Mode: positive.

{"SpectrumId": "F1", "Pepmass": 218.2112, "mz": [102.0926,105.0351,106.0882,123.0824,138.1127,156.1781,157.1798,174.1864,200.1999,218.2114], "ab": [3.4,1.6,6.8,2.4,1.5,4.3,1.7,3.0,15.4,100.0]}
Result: Ion C12H28NO2+, likely [M+H]+ of C12H27NO2; structure open. Class: Organonitrogen compounds. Retention 3.5 min.
Peaks:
  102.0926 C5H12NO+ (C7H16O lost)
  174.1864 C10H24NO+ (C2H4O lost)
  200.1999 C12H26NO+ (H2O lost)
  218.2114 C12H28NO2+ precursor
Candidates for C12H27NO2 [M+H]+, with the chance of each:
  2-[2-hydroxyethyl(octyl)amino]ethanol, CCCCCCCCN(CCO)CCO, p=0.43
  something else, p=0.57

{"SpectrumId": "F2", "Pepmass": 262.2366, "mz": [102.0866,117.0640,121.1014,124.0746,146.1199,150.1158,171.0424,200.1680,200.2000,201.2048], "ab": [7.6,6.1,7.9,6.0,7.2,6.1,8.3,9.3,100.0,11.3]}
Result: [M+H]+ of C14H31NO3; best candidate, uncertain: 2-[2-(2-hydroxyethoxy)ethyl-octylamino]ethanol, CCCCCCCCN(CCO)CCOCCO. Class: Organonitrogen compounds. This scan alone may not settle the call. Retention 3.6 min.
Peaks:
  121.1014 C9H13+ (C5H19NO3 lost)
  200.2000 C12H26NO+ (C2H6O2 lost)
Candidates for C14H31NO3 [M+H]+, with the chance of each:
  2-[2-(2-hydroxyethoxy)ethyl-octylamino]ethanol, CCCCCCCCN(CCO)CCOCCO, p=0.54
  something else, p=0.46

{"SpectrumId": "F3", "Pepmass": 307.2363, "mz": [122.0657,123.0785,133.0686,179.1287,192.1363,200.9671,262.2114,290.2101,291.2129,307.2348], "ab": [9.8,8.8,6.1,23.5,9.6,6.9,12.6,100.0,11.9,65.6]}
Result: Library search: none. Ranked ion formulas (unconfirmed): C18H31N2O2+, score 0.46; C13H31N4O4+, score 0.41. Neutral losses: NH3 to 290.2101. Retention 3.7 min.

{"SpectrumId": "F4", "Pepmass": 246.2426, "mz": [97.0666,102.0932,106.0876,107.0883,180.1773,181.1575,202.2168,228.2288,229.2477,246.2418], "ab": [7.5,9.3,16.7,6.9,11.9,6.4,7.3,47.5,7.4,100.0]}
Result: Tentative composition C14H32NO2+. Retention 4.3 min.

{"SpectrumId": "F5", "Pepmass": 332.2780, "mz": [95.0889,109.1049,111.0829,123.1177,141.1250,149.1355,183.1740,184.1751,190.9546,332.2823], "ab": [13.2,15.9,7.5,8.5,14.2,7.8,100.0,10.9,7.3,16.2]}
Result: Tentative composition C18H38NO4+. Retention 4.3 min.
Peaks:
  123.1177 C9H15+
  183.1740 C12H23O+ (C6H15NO3 lost)
  332.2823 C18H38NO4+ precursor

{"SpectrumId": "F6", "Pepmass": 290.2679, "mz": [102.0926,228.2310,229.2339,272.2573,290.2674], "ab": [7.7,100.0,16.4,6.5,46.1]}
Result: Ion C16H36NO3+, likely [M+H]+ of C16H35NO3; structure open. Retention 4.3 min.
Peaks:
  102.0926 C5H12NO+ (C11H24O2 lost)
  228.2310 C14H30NO+ (C2H6O2 lost)
  272.2573 C16H34NO2+ (H2O lost)
  290.2674 C16H36NO3+ precursor
Candidates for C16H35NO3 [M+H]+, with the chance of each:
  N,N-bis(2-hydroxyethyl)dodecan-1-amine oxide, CCCCCCCCCCCC[N+]([O-])(CCO)CCO, p=0.23
  2-[decyl-[2-(2-hydroxyethoxy)ethyl]amino]ethanol, CCCCCCCCCCN(CCO)CCOCCO, p=0.21
  1-[bis(2-hydroxyethyl)amino]dodecan-2-ol, CCCCCCCCCCC(O)CN(CCO)CCO, p=0.05
  something else, p=0.51

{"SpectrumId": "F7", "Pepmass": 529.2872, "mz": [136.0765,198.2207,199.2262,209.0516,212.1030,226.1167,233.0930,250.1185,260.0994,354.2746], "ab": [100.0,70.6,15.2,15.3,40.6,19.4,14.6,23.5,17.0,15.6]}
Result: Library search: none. Formula: undetermined. Retention 4.7 min.

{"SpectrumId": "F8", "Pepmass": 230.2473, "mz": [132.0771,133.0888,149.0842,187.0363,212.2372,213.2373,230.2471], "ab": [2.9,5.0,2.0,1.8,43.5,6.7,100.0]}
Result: Tentative composition C14H32NO+. Retention 4.9 min.
Peaks:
  212.2372 C14H30N+ (H2O lost)
  230.2471 C14H32NO+ precursor
Candidates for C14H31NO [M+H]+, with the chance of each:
  14-aminotetradecan-1-ol, NCCCCCCCCCCCCCCO, p=0.16
  12-(dimethylamino)dodecan-6-ol, CCCCCC(O)CCCCCCN(C)C, p=0.11
  something else, p=0.73

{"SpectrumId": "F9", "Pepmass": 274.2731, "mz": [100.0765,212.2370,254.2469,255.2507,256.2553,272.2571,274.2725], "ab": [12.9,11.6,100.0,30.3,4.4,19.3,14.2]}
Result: The ion is C16H36NO2+. Retention 5.0 min.

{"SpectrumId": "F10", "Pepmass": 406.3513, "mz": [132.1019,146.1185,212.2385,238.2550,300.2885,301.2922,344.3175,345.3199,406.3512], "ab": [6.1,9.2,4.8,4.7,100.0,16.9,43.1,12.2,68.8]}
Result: Tentatively CCCCCCCCCCCCN(CCOCCO)CCOCCOCCO or a related isomer (C22H47NO5, [M+H]+). Retention 5.0 min.
Peaks:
  132.1019 C6H14NO2+
  146.1185 C7H16NO2+
  212.2385 C14H30N+ (C8H18O5 lost)
  300.2885 C18H38NO2+ (C4H10O3 lost)
  344.3175 C20H42NO3+ (C2H6O2 lost)
  406.3512 C22H48NO5+ precursor
Candidates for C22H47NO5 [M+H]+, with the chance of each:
  CCCCCCCCCCCCN(CCOCCO)CCOCCOCCO, p=0.66
  something else, p=0.34

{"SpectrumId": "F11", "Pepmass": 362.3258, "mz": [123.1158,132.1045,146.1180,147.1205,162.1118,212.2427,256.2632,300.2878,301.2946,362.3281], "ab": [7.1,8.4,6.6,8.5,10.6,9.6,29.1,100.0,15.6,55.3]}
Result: Tentative composition C20H44NO4+. This scan alone may not settle the call. Retention 5.0 min.
Peaks:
  123.1158 C9H15+
  146.1180 C7H16NO2+
  162.1118 C7H16NO3+
  256.2632 C16H34NO+ (C4H10O3 lost)
  300.2878 C18H38NO2+ (C2H6O2 lost)
  362.3281 C20H44NO4+ precursor

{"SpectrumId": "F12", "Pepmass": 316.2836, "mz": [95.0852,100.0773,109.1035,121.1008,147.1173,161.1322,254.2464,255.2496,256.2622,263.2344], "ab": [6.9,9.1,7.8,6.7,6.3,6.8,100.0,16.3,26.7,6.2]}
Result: Ion C18H38NO3+, likely [M+H]+ of C18H37NO3; structure open. Retention 5.0 min.
Peaks:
  95.0852 C7H11+
  100.0773 C5H10NO+
  121.1008 C9H13+ (C9H25NO3 lost)
  147.1173 C11H15+ (C7H23NO3 lost)
  161.1322 C12H17+ (C6H21NO3 lost)
  254.2464 C16H32NO+ (C2H6O2 lost)
  256.2622 C16H34NO+ (C2H4O2 lost)
Candidates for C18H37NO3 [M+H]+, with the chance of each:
  N-[2-(2-hydroxyethoxy)ethyl]tetradecanamide, CCCCCCCCCCCCCC(=O)NCCOCCO, p=0.15
  something else, p=0.85

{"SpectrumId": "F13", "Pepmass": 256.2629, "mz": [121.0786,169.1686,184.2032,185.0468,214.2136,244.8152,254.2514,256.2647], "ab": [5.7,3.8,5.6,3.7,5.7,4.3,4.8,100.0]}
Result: Tentative composition C16H34NO+. This scan alone may not settle the call. Retention 5.1 min.

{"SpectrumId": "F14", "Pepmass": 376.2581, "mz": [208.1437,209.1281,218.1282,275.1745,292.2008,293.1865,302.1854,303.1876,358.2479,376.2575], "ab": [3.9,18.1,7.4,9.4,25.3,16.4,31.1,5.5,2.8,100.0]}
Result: Likely CC(C)(C)C(=O)Nc1cc(NC(=O)C(C)(C)C)cc(NC(=O)C(C)(C)C)c1 (C21H33N3O3, [M+H]+). Class: Benzene and substituted derivatives. Retention 5.2 min.
Peaks:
  208.1437 C11H18N3O+ (C10H16O2 lost)
  209.1281 C11H17N2O2+ (C10H17NO lost)
  218.1282 C12H16N3O+ (C9H18O2 lost)
  275.1745 C16H23N2O2+ (*c1cc(NC(=O)C(C)(C)C)cc(NC(=O)C(C)(C)C)c1)
  292.2008 C16H26N3O2+ (*Nc1cc(NC(=O)C(C)(C)C)cc(NC(=O)C(C)(C)C)c1)
  293.1865 C16H25N2O3+ (C5H9N lost)
  302.1854 C17H24N3O2+ (C4H10O lost)
  358.2479 C21H32N3O2+ (H2O lost)
  376.2575 C21H34N3O3+ precursor
Candidates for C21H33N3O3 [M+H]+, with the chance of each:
  CC(C)(C)C(=O)Nc1cc(NC(=O)C(C)(C)C)cc(NC(=O)C(C)(C)C)c1, p=0.71
  something else, p=0.29

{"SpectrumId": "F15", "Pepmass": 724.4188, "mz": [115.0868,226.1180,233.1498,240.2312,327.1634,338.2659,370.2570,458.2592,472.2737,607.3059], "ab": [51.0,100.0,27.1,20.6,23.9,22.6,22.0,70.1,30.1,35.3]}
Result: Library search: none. Formula: undetermined. Small ions: 115.0868 C5H11N2O+. Retention 5.3 min.

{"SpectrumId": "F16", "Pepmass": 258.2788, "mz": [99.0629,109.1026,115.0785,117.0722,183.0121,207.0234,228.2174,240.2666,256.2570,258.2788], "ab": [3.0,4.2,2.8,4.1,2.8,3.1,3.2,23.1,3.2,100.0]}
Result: Tentative composition C16H36NO+. This scan alone may not settle the call. Retention 5.5 min.

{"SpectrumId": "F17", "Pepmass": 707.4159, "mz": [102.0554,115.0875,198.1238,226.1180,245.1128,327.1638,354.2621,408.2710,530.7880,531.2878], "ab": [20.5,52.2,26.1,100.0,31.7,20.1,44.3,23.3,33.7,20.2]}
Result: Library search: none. Formula: undetermined. Small ions: 115.0875 C5H11N2O+, 102.0554 C4H8NO2+. Retention 5.7 min.

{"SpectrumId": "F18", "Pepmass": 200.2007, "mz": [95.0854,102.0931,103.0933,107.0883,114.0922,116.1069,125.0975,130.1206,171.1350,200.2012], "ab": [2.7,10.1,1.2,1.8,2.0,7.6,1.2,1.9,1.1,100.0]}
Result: Ion C12H26NO+, likely [M+H]+ of C12H25NO; structure open. Retention 5.7 min.

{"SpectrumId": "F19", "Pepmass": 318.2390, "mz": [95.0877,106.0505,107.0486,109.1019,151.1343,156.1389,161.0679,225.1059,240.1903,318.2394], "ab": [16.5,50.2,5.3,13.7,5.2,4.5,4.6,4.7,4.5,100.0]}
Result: Tentative composition C18H33NNaO2+. This ion alone may not settle the call. Retention 6.0 min.

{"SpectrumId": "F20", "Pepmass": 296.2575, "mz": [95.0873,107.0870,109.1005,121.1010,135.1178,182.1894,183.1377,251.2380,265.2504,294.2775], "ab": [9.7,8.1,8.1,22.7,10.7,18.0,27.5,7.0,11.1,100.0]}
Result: Tentative composition C18H34NO2+. Retention 6.0 min.

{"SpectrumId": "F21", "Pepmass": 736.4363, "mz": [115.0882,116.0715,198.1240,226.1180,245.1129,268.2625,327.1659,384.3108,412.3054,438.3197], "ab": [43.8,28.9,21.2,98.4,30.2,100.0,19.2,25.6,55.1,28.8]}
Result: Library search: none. Formula: undetermined. Small ions: 116.0715 C5H10NO2+, 115.0882 C5H11N2O+. Retention 6.1 min.

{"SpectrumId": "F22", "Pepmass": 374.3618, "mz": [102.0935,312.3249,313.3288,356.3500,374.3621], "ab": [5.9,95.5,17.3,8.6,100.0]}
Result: [M+H]+ of C22H47NO3; probably 2-[hexadecyl-[2-(2-hydroxyethoxy)ethyl]amino]ethanol, CCCCCCCCCCCCCCCCN(CCO)CCOCCO or a near isomer. Class: Organonitrogen compounds. Retention 6.1 min.
Peaks:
  312.3249 C20H42NO+ (C2H6O2 lost)
  356.3500 C22H46NO2+ (H2O lost)
  374.3621 C22H48NO3+ precursor
Candidates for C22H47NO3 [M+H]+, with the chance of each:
  2-[hexadecyl-[2-(2-hydroxyethoxy)ethyl]amino]ethanol, CCCCCCCCCCCCCCCCN(CCO)CCOCCO, p=0.72
  something else, p=0.28

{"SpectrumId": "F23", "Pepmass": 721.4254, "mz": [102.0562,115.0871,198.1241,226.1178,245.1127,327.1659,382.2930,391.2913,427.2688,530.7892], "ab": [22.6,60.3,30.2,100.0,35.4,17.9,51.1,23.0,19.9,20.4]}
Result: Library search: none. Formula: undetermined. Small ions: 115.0871 C5H11N2O+, 102.0562 C4H8NO2+. Retention 6.1 min.

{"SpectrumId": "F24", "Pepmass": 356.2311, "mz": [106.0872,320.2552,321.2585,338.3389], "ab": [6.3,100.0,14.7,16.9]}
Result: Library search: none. Formula: undetermined. Neutral losses: HCl to 320.2552. Small ions: 106.0872 C4H12NO2+. Retention 6.2 min.

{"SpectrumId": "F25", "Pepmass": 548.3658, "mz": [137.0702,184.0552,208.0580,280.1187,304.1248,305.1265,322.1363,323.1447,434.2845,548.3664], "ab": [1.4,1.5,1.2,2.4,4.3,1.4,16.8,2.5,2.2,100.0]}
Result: Tentative composition C28H51N3NaO6+. This ion alone may not settle the call. Retention 6.4 min.
Peaks:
  322.1363 C13H21N3NaO5+
  323.1447 C15H24NaO6+
  548.3664 C28H51N3NaO6+ precursor

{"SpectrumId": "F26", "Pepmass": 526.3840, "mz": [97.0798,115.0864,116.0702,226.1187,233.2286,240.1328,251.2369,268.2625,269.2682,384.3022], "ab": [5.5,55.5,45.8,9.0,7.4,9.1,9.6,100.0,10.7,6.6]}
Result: Ion C28H52N3O6+, likely [M+H]+ of C28H51N3O6; structure open. This scan alone may not settle the call. Retention 6.4 min.
Peaks:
  115.0864 C5H11N2O+
  116.0702 C5H10NO2+
  226.1187 C10H16N3O3+
  233.2286 C17H29+
  251.2369 C17H31O+
  268.2625 C17H34NO+

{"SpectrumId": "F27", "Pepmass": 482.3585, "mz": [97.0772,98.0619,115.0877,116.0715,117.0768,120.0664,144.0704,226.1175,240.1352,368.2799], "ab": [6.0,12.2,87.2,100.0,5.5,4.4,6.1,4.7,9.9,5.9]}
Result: Tentative composition C26H48N3O5+. This scan alone may not settle the call. Retention 6.4 min.
Peaks:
  97.0772 C5H9N2+
  115.0877 C5H11N2O+
  116.0715 C5H10NO2+
  120.0664 C4H10NO3+
  226.1175 C10H16N3O3+
  240.1352 C11H18N3O3+
  368.2799 C21H38NO4+ (C5H10N2O lost)

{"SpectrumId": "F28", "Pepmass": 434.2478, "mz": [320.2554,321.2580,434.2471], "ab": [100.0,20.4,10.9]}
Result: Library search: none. Ranked ion formulas (unconfirmed): C21H41NO4PS+, score 0.10. Retention 6.5 min.

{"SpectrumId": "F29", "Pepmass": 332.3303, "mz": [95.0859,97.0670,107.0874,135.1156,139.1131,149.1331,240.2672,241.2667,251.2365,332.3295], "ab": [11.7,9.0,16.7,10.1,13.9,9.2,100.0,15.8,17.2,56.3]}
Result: Tentatively Benzyl-dimethyl-tetradecylammonium, CCCCCCCCCCCCCC[N+](C)(C)Cc1ccccc1 or a related isomer (C23H42N, [M]+). Class: Benzene and substituted derivatives. Retention 6.5 min.
Peaks:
  95.0859 C7H11+
  149.1331 C11H17+ (C12H25N lost)
  240.2672 C16H34N+ (C7H8 lost)
  332.3295 C23H42N+ precursor
Candidates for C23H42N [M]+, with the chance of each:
  Benzyl-dimethyl-tetradecylammonium, CCCCCCCCCCCCCC[N+](C)(C)Cc1ccccc1, p=0.56
  something else, p=0.44

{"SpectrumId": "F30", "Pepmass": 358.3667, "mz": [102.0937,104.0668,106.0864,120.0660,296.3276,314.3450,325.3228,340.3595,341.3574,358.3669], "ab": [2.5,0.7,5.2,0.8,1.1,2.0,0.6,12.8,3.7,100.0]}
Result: The ion is C22H48NO2+. This scan alone may not settle the call. Retention 6.6 min.
Peaks:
  314.3450 C20H44NO+ (C2H4O lost)
  340.3595 C22H46NO+ (H2O lost)
  358.3669 C22H48NO2+ precursor

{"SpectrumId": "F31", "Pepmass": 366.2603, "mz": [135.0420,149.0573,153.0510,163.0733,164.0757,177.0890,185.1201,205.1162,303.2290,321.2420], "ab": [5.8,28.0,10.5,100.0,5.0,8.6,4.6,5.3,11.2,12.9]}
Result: Tentatively Ser-C16:0, CCCCCCCCCCCCCCCC(=O)NC(CO)C(=O)O or a related isomer (C19H37NO4, [M+Na]+). This ion alone may not settle the call. Retention 6.6 min.
Peaks:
  135.0420 C6H8NaO2+
  149.0573 C7H10NaO2+
  163.0733 C8H12NaO2+
  177.0890 C9H14NaO2+ (C10H23NO2 lost)
  303.2290 C18H32NaO2+ (CH5NO2 lost)
  321.2420 C18H34NaO3+ (CH3NO lost)

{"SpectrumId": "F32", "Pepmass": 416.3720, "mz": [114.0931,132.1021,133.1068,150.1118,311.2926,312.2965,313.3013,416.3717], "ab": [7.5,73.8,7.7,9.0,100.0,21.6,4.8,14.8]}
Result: Tentatively CCCCCCCCCCCCCCCCCC(=O)OCCN(CCO)CCO or a related isomer (C24H49NO4, [M+H]+). Class: Fatty Acyls. Retention 6.8 min.
Peaks:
  114.0931 C6H12NO+
  132.1021 C6H14NO2+
  150.1118 C6H16NO3+
  311.2926 C20H39O2+ (C4H11NO2 lost)
  416.3717 C24H50NO4+ precursor
Candidates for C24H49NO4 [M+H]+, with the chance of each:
  CCCCCCCCCCCCCCCCCC(=O)OCCN(CCO)CCO, p=0.62
  something else, p=0.38

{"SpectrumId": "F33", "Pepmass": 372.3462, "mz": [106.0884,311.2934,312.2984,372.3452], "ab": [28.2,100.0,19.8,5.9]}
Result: The ion is C22H46NO3+. Class: Fatty Acyls. This scan alone may not settle the call. Retention 6.8 min.
Peaks:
  311.2934 C20H39O2+ (C2H7NO lost)
  372.3452 C22H46NO3+ precursor

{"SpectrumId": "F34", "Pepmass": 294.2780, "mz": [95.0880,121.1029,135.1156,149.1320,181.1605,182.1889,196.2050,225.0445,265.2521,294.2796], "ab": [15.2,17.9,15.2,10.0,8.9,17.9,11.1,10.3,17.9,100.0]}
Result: Ion C19H36NO+, likely [M+H]+ of C19H35NO; structure open. Retention 7.1 min.

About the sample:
Source: Bacillus subtilis
Acquired on: maXis
Material: fengycin
Strain: EA-CB0015
Run type: standard
Dataset: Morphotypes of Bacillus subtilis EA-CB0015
Tags: Bacillus subtilis, Morphotype B. subtilis
